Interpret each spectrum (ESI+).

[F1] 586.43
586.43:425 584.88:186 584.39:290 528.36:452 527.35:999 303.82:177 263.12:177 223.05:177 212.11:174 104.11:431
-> Tentative composition C30H62NNaO6P+. Another ion of the same compound would help confirm this. tR 480 s.

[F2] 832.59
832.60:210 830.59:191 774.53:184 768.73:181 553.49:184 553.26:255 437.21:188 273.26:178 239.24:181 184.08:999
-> C48H83NO8P+; most likely C48H82NO8P as [M+H]+. No structure assigned. tR 490 s.

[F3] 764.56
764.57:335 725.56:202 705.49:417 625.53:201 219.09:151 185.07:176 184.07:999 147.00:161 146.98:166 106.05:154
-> Tentative composition C42H80NNaO7P+. Another ion of the same compound would help confirm this. tR 516 s.

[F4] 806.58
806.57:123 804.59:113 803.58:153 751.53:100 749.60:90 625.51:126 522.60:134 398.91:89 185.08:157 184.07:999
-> Probably PC 38:6, C46H81NO8P, as [M]+. tR 533 s.

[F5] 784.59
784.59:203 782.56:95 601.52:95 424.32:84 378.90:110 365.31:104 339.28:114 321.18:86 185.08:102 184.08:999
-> A weak lead: PC 36:3, C44H83NO8P, [M]+. tR 537 s.

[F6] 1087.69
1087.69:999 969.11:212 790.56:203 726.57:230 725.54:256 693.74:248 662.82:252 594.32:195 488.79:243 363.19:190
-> Tentative composition C54H100N2NaO18+. Another ion of the same compound would help confirm this. tR 538 s.

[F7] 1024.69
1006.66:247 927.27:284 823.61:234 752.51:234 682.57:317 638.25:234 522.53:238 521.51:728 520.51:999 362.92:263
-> Tentative composition C52H98NO18+. tR 542 s.

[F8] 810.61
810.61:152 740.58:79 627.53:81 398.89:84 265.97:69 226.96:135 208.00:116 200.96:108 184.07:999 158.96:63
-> Probably PC 38:4, C46H84NO8P, as [M+H]+. tR 549 s.

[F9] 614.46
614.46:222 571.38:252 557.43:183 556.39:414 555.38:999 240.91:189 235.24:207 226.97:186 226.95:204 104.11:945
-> Tentative composition C32H66NNaO6P+. Another ion of the same compound would help confirm this. tR 554 s.

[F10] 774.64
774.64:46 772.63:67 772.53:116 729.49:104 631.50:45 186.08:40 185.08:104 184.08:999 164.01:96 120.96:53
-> Tentative composition C44H89NO7P+. tR 558 s.

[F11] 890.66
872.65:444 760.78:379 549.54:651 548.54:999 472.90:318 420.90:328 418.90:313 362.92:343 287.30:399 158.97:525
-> Tentative composition C48H92NO13+. A better scan would help confirm this. tR 614 s.

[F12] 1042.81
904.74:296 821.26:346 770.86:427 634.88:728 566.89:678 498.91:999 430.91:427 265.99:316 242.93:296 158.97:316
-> Tentative composition C64H109NNaO8+. Another ion of the same compound would help confirm this. tR 648 s.

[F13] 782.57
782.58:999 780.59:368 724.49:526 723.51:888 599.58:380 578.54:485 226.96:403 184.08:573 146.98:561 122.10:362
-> The ion is C42H82NNaO8P+. Another ion of the same compound would help confirm this. tR 753 s.

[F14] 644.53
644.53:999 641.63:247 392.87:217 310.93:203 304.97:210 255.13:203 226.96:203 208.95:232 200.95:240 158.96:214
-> Reads as inorganic or metal-containing ion. tR 774 s.

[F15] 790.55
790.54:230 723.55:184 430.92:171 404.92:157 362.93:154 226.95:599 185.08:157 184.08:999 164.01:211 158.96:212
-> Tentative composition C45H77NO8P+. tR 785 s.

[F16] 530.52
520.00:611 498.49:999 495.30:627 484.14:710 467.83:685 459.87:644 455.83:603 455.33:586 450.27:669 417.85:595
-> Reads as inorganic or metal-containing ion. tR 814 s.

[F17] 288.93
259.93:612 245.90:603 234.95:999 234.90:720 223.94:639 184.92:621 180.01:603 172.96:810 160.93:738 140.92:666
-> Reads as inorganic or metal-containing ion. tR 831 s.

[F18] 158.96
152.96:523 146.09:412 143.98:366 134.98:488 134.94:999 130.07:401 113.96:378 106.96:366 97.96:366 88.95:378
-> Reads as inorganic or metal-containing ion. tR 833 s.

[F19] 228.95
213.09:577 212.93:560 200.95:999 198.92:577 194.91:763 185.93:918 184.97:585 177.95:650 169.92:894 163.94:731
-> Reads as inorganic or metal-containing ion. tR 841 s.

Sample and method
Organism or sample type: Homo sapiens
Acquired on: maXis
Method: Bruker maXis qTOF, positive mode, LC-MS/MS
Material: sputum
Clinical group: cystic fibrosis
Extract: ethyl acetate then methanol
Dataset: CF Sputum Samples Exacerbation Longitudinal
